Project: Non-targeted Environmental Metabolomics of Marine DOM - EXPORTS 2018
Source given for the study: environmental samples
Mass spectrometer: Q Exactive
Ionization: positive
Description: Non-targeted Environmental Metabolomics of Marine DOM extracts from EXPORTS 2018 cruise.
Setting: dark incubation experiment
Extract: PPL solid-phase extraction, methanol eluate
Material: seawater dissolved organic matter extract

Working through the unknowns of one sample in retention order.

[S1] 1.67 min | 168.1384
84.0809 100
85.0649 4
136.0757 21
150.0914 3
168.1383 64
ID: C10H18NO+; most likely C10H17NO as [M+H]+. No structure assigned. Estimated probability 0.72.
Assigned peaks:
  84.0809 C5H10N+ (C5H8O lost)
  85.0649 C5H9O+ (C5H9N lost)
  168.1383 C10H18NO+ (precursor)
Candidates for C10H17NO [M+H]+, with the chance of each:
  3-methyl-N-pent-4-ynylbutanamide, C#CCCCNC(=O)CC(C)C, p=5%
  N-pent-4-ynylpentanamide, C#CCCCNC(=O)CCCC, p=5%
  none of these, p=90%

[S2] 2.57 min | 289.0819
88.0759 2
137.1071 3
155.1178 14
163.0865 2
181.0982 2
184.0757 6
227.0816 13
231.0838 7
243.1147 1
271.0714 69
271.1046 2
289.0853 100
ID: Neutral losses: H2O to 271.0714. Ranked ion formulas (unconfirmed): C14H13N2O5+, score 0.95. The first would be C14H12N2O5 as [M+H]+. Under C14H13N2O5+: assigned ions: 271.0714 C14H11N2O4+, 227.0816 C13H11N2O2+, 184.0757 C12H10NO+. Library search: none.

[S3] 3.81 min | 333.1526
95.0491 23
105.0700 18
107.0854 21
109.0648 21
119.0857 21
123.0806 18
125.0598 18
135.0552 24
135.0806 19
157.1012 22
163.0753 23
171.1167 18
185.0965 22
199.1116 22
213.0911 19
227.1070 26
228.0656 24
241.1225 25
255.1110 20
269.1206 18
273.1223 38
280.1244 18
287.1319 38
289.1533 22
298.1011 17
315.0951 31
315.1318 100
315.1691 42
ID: By mass alone: 171.1167 C13H15+, 157.1012 C12H13+, 135.0806 C9H11O+, 125.0598 C7H9O2+, 119.0857 C9H11+, 109.0648 C7H9O+, 107.0854 C8H11+, 105.0700 C8H9+, 95.0491 C6H7O+. Formula: undetermined. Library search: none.

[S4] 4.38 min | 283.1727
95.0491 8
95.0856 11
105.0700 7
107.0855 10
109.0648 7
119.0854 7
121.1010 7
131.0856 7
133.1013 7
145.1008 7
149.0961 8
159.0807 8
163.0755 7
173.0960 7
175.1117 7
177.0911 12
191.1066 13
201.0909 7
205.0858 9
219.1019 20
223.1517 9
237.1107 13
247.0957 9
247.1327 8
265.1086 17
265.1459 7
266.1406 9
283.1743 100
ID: Neutral losses: C2H4O2 to 223.1517. By mass alone: 149.0961 C10H13O+, 133.1013 C10H13+, 121.1010 C9H13+, 119.0854 C9H11+, 109.0648 C7H9O+, 107.0855 C8H11+, 105.0700 C8H9+, 95.0856 C7H11+, 95.0491 C6H7O+. Formula: undetermined. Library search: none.

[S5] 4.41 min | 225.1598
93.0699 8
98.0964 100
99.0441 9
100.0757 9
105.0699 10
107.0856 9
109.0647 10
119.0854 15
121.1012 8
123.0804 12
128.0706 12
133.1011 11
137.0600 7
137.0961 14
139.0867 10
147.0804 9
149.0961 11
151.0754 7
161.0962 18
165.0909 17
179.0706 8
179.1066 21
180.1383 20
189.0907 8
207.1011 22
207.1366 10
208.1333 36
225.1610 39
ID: The ion is C12H21N2O2+. This scan alone may not settle the call. Estimated probability 0.95.
Assigned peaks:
  93.0699 C7H9+
  98.0964 C6H12N+
  99.0441 C5H7O2+
  100.0757 C5H10NO+
  105.0699 C8H9+
  107.0856 C8H11+
  109.0647 C7H9O+
  119.0854 C9H11+
  121.1012 C9H13+
  128.0706 C6H10NO2+ (C6H11N lost)
  133.1011 C10H13+ (C2H8N2O2 lost)
  137.0600 C8H9O2+ (C4H12N2 lost)
  137.0961 C9H13O+ (C3H8N2O lost)
  139.0867 C7H11N2O+ (C5H10O lost)
  147.0804 C10H11O+ (C2H10N2O lost)
  149.0961 C10H13O+ (C2H8N2O lost)
  151.0754 C9H11O2+ (C3H10N2 lost)
  161.0962 C11H13O+ (CH8N2O lost)
  165.0909 C10H13O2+ (C2H8N2 lost)
  179.1066 C11H15O2+ (CH6N2 lost)
  180.1383 C11H18NO+ (CH3NO lost)
  208.1333 C12H18NO2+ (NH3 lost)
  225.1610 C12H21N2O2+ (precursor)

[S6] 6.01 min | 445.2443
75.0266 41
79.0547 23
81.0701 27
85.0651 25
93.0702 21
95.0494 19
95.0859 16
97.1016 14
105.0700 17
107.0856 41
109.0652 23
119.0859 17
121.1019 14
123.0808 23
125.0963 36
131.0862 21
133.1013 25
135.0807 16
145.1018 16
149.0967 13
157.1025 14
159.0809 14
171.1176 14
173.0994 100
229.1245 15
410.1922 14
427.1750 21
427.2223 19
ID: Ranked ion formulas (unconfirmed): C23H41O4S2+, score 0.84. The first would be C23H40O4S2 as [M+H]+. Under C23H41O4S2+: assigned ions: 173.0994 C9H17OS+, 171.1176 C13H15+, 159.0809 C11H11O+, 149.0967 C10H13O+, 145.1018 C11H13+, 135.0807 C9H11O+, 133.1013 C10H13+, 131.0862 C10H11+, 125.0963 C8H13O+, 121.1019 C9H13+, 119.0859 C9H11+, 109.0652 C7H9O+, 107.0856 C8H11+, 105.0700 C8H9+, 97.1016 C7H13+, 95.0859 C7H11+, 95.0494 C6H7O+, 93.0702 C7H9+, 85.0651 C5H9O+, 81.0701 C6H9+, 79.0547 C6H7+, 75.0266 C3H7S+. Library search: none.

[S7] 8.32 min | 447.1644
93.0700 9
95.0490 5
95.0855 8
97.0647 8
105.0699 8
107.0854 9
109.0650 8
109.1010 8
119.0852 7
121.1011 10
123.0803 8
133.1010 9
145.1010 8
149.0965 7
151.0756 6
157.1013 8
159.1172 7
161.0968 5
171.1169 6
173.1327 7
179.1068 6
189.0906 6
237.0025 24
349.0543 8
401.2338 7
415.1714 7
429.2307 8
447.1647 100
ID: Ranked ion formulas (unconfirmed): C23H32BrN2O2+, score 0.51; C23H27O9+, score 0.33. The first would be C23H31BrN2O2 as [M+H]+. Under C23H32BrN2O2+: peaks explained: 349.0543 C16H18BrN2O2+, 237.0025 C10H10BrN2+, 189.0906 C12H13O2+, 179.1068 C11H15O2+, 173.1327 C13H17+, 171.1169 C13H15+, 161.0968 C11H13O+, 159.1172 C12H15+, 157.1013 C12H13+, 151.0756 C9H11O2+, 149.0965 C10H13O+, 145.1010 C11H13+, 133.1010 C10H13+, 121.1011 C9H13+, 119.0852 C9H11+, 109.1010 C8H13+, 109.0650 C7H9O+, 107.0854 C8H11+, 105.0699 C8H9+, 97.0647 C6H9O+, 95.0855 C7H11+, 95.0490 C6H7O+, 93.0700 C7H9+. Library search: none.

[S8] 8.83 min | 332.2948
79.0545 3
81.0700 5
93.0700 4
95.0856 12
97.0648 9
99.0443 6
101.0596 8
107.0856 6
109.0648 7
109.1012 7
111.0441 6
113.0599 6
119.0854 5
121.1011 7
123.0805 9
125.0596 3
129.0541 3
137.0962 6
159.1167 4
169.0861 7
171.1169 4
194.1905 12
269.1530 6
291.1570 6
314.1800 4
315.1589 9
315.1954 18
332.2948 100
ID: Ion formula probably C22H38NO+. Estimated probability 0.57.
Assigned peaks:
  79.0545 C6H7+
  81.0700 C6H9+
  93.0700 C7H9+
  95.0856 C7H11+
  97.0648 C6H9O+
  107.0856 C8H11+
  109.0648 C7H9O+
  109.1012 C8H13+
  119.0854 C9H11+
  121.1011 C9H13+
  137.0962 C9H13O+
  159.1167 C12H15+
  171.1169 C13H15+
  194.1905 C13H24N+
  332.2948 C22H38NO+ (precursor)
Candidates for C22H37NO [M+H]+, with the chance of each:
  CC(N)C1C(C)CC2C3CC=C4CC(O)CCC4(C)C3CCC21C, p=9%
  CC(CN)C1CCC2C3CC=C4CC(O)CCC4(C)C3CCC12C, p=4%
  none of these, p=87%

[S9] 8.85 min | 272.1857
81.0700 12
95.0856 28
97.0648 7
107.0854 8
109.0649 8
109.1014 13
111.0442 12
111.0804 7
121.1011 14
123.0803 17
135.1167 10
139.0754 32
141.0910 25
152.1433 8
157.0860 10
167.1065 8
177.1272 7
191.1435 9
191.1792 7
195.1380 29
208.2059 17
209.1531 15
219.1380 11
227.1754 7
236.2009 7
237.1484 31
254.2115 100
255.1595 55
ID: C14H26NO4+; most likely C14H22O4 as [M+NH4]+. No structure assigned. Estimated probability 0.81.
Assigned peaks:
  81.0700 C6H9+
  95.0856 C7H11+
  97.0648 C6H9O+
  107.0854 C8H11+
  109.0649 C7H9O+
  109.1014 C8H13+
  111.0442 C6H7O2+
  111.0804 C7H11O+
  121.1011 C9H13+
  135.1167 C10H15+
  139.0754 C8H11O2+
  141.0910 C8H13O2+
  152.1433 C10H18N+
  157.0860 C8H13O3+
  167.1065 C10H15O2+
  177.1272 C12H17O+ (C2H9NO3 lost)
  191.1435 C13H19O+ (CH7NO3 lost)
  195.1380 C12H19O2+ (C2H7NO2 lost)
  209.1531 C13H21O2+ (CH5NO2 lost)
  219.1380 C14H19O2+ (2 H2O + NH3 lost)
  237.1484 C14H21O3+ (H2O + NH3 lost)
  255.1595 C14H23O4+ (NH3 lost)

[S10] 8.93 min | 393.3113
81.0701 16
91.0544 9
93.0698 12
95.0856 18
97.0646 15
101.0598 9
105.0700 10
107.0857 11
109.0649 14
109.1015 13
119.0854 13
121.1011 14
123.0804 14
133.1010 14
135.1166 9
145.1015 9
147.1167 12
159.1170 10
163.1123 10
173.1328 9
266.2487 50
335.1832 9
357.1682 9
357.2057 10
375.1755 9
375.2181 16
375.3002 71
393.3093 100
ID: The ion is C23H41N2O3+. This scan alone may not settle the call. Estimated probability 0.95.
Assigned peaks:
  81.0701 C6H9+
  91.0544 C7H7+
  93.0698 C7H9+
  95.0856 C7H11+
  97.0646 C6H9O+
  101.0598 C5H9O2+
  105.0700 C8H9+
  107.0857 C8H11+
  109.0649 C7H9O+
  109.1015 C8H13+
  119.0854 C9H11+
  121.1011 C9H13+
  133.1010 C10H13+
  135.1166 C10H15+
  145.1015 C11H13+
  147.1167 C11H15+
  159.1170 C12H15+
  163.1123 C11H15O+
  173.1328 C13H17+
  266.2487 C17H32NO+
  375.3002 C23H39N2O2+ (H2O lost)
  393.3093 C23H41N2O3+ (precursor)

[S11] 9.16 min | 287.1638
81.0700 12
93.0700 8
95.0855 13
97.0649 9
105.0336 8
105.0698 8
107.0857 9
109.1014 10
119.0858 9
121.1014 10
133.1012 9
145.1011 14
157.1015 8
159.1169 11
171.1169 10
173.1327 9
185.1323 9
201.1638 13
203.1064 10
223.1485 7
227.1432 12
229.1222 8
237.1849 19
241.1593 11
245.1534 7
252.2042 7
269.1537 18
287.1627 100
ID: The ion is C18H23O3+. Estimated probability 0.99.
Assigned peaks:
  81.0700 C6H9+
  93.0700 C7H9+
  95.0855 C7H11+
  97.0649 C6H9O+
  105.0336 C7H5O+
  105.0698 C8H9+
  107.0857 C8H11+
  109.1014 C8H13+
  119.0858 C9H11+
  121.1014 C9H13+
  133.1012 C10H13+
  145.1011 C11H13+
  157.1015 C12H13+
  159.1169 C12H15+
  171.1169 C13H15+
  173.1327 C13H17+
  185.1323 C14H17+
  201.1638 C15H21+ (C3H2O3 lost)
  203.1064 C13H15O2+ (C5H8O lost)
  223.1485 C17H19+ (CH2O2 + H2O lost)
  227.1432 C16H19O+ (C2H4O2 lost)
  229.1222 C15H17O2+ (C3H6O lost)
  241.1593 C17H21O+ (CH2O2 lost)
  245.1534 C16H21O2+ (C2H2O lost)
  269.1537 C18H21O2+ (H2O lost)
  287.1627 C18H23O3+ (precursor)

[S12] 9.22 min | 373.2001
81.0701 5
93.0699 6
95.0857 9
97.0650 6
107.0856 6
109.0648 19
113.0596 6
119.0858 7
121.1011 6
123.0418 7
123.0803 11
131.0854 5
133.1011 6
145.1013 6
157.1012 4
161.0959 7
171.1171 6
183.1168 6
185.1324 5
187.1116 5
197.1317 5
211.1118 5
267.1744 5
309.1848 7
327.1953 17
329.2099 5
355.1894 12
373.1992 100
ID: C22H29O5+; most likely C22H28O5 as [M+H]+. No structure assigned. Estimated probability 0.86.
Assigned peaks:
  81.0701 C6H9+
  93.0699 C7H9+
  95.0857 C7H11+
  97.0650 C6H9O+
  107.0856 C8H11+
  109.0648 C7H9O+
  113.0596 C6H9O2+
  119.0858 C9H11+
  121.1011 C9H13+
  131.0854 C10H11+
  133.1011 C10H13+
  145.1013 C11H13+
  157.1012 C12H13+
  161.0959 C11H13O+
  171.1171 C13H15+
  183.1168 C14H15+
  185.1324 C14H17+
  187.1116 C13H15O+
  197.1317 C15H17+
  211.1118 C15H15O+
  267.1744 C19H23O+
  309.1848 C21H25O2+ (CH2O2 + H2O lost)
  327.1953 C21H27O3+ (CH2O2 lost)
  373.1992 C22H29O5+ (precursor)

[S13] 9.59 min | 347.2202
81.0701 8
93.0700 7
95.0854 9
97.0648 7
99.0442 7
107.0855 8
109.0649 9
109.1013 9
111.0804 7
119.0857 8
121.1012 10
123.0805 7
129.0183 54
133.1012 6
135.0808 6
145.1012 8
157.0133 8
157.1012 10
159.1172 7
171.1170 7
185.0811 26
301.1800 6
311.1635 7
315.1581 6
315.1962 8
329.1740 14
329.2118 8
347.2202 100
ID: By mass alone: 171.1170 C13H15+, 159.1172 C12H15+, 157.1012 C12H13+, 145.1012 C11H13+, 135.0808 C9H11O+, 133.1012 C10H13+, 129.0183 C5H5O4+, 121.1012 C9H13+, 119.0857 C9H11+, 111.0804 C7H11O+, 109.1013 C8H13+, 109.0649 C7H9O+, 107.0855 C8H11+, 99.0442 C5H7O2+, 97.0648 C6H9O+, 95.0854 C7H11+, 93.0700 C7H9+, 81.0701 C6H9+. Formula: undetermined. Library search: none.

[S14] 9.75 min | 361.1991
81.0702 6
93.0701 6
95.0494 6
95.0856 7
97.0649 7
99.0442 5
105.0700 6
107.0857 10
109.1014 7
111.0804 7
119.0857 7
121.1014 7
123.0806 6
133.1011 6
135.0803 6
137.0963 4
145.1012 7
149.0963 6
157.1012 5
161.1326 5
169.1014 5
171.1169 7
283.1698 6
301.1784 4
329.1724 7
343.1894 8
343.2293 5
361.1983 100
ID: Ion formula probably C19H30NaO5+. Estimated probability 0.52.
Assigned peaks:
  81.0702 C6H9+
  93.0701 C7H9+
  95.0494 C6H7O+
  95.0856 C7H11+
  97.0649 C6H9O+
  99.0442 C5H7O2+
  105.0700 C8H9+
  107.0857 C8H11+
  109.1014 C8H13+
  111.0804 C7H11O+
  119.0857 C9H11+
  121.1014 C9H13+
  133.1011 C10H13+
  135.0803 C9H11O+
  137.0963 C9H13O+
  145.1012 C11H13+
  149.0963 C10H13O+
  157.1012 C12H13+
  161.1326 C12H17+
  169.1014 C13H13+
  171.1169 C13H15+
  283.1698 C19H23O2+ (H7NaO3 lost)
  301.1784 C17H26NaO3+ (C2H4O2 lost)
  329.1724 C18H26NaO4+ (CH4O lost)
  361.1983 C19H30NaO5+ (precursor)

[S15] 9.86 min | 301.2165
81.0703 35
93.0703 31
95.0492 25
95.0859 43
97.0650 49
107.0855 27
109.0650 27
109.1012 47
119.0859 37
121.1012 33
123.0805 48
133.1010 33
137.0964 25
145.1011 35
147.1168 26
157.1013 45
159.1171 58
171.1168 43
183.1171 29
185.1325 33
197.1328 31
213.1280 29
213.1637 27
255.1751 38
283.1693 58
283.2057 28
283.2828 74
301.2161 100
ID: The ion is C20H29O2+. Estimated probability 0.99.
Assigned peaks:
  81.0703 C6H9+
  93.0703 C7H9+
  95.0492 C6H7O+
  95.0859 C7H11+
  97.0650 C6H9O+
  107.0855 C8H11+
  109.0650 C7H9O+
  109.1012 C8H13+
  119.0859 C9H11+
  121.1012 C9H13+
  133.1010 C10H13+
  137.0964 C9H13O+
  145.1011 C11H13+
  147.1168 C11H15+
  157.1013 C12H13+
  159.1171 C12H15+
  171.1168 C13H15+
  183.1171 C14H15+
  185.1325 C14H17+
  197.1328 C15H17+
  213.1280 C15H17O+ (C5H12O lost)
  213.1637 C16H21+ (C4H8O2 lost)
  255.1751 C18H23O+ (C2H6O lost)
  283.2057 C20H27O+ (H2O lost)
  301.2161 C20H29O2+ (precursor)

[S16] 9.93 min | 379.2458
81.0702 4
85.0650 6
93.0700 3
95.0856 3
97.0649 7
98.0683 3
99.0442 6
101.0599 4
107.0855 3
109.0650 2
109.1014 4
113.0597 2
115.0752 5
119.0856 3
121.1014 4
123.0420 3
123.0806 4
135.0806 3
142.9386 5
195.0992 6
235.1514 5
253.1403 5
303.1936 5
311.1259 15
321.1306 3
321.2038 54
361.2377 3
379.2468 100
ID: Ion formula probably C20H36NaO5+. Estimated probability 0.85.
Assigned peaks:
  81.0702 C6H9+
  85.0650 C5H9O+
  93.0700 C7H9+
  95.0856 C7H11+
  97.0649 C6H9O+
  99.0442 C5H7O2+
  101.0599 C5H9O2+
  107.0855 C8H11+
  109.0650 C7H9O+
  109.1014 C8H13+
  113.0597 C6H9O2+
  115.0752 C6H11O2+
  119.0856 C9H11+
  121.1014 C9H13+
  123.0420 C5H8NaO2+
  135.0806 C9H11O+
  195.0992 C9H16NaO3+
  253.1403 C12H22NaO4+
  303.1936 C17H28NaO3+ (C3H8O2 lost)
  321.2038 C17H30NaO4+ (C3H6O lost)
  379.2468 C20H36NaO5+ (precursor)

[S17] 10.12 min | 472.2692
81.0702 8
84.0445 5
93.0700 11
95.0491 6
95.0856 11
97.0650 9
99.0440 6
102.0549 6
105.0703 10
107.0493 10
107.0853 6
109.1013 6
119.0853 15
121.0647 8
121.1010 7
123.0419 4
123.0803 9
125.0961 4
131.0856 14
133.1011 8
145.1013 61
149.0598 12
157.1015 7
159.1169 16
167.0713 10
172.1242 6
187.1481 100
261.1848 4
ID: Ion formula probably C27H38NO6+. Estimated probability 0.72.
Assigned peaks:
  81.0702 C6H9+
  93.0700 C7H9+
  95.0491 C6H7O+
  95.0856 C7H11+
  97.0650 C6H9O+
  99.0440 C5H7O2+
  105.0703 C8H9+
  107.0493 C7H7O+
  107.0853 C8H11+
  109.1013 C8H13+
  119.0853 C9H11+
  121.0647 C8H9O+
  121.1010 C9H13+
  125.0961 C8H13O+
  131.0856 C10H11+
  133.1011 C10H13+
  145.1013 C11H13+
  149.0598 C9H9O2+
  157.1015 C12H13+
  159.1169 C12H15+
  167.0713 C9H11O3+
  187.1481 C14H19+
  261.1848 C17H25O2+

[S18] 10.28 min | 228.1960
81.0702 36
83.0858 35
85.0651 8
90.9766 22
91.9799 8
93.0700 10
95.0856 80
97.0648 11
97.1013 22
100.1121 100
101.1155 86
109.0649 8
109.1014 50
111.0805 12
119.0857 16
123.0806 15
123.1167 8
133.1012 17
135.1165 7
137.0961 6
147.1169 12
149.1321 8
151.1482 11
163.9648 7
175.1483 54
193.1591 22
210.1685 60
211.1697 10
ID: C13H26NO2+; most likely C13H25NO2 as [M+H]+. No structure assigned. Estimated probability 0.87.
Assigned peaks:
  81.0702 C6H9+
  83.0858 C6H11+
  85.0651 C5H9O+
  93.0700 C7H9+
  95.0856 C7H11+
  97.0648 C6H9O+
  97.1013 C7H13+
  100.1121 C6H14N+
  109.0649 C7H9O+
  109.1014 C8H13+
  111.0805 C7H11O+
  119.0857 C9H11+
  123.1167 C9H15+
  133.1012 C10H13+ (C3H13NO2 lost)
  135.1165 C10H15+ (C3H11NO2 lost)
  147.1169 C11H15+ (C2H11NO2 lost)
  149.1321 C11H17+ (C2H9NO2 lost)
  151.1482 C11H19+ (C2H7NO2 lost)
  175.1483 C13H19+ (2 H2O + NH3 lost)
  193.1591 C13H21O+ (H2O + NH3 lost)

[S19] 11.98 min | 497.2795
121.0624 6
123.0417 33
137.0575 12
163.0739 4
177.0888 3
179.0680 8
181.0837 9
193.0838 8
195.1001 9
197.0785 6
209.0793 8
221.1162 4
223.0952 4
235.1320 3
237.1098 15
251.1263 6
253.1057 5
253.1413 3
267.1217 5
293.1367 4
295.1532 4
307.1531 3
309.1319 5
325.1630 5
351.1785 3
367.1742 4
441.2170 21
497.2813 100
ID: The ion is C28H43NaO4P+. Another ion of the same compound would help confirm this.
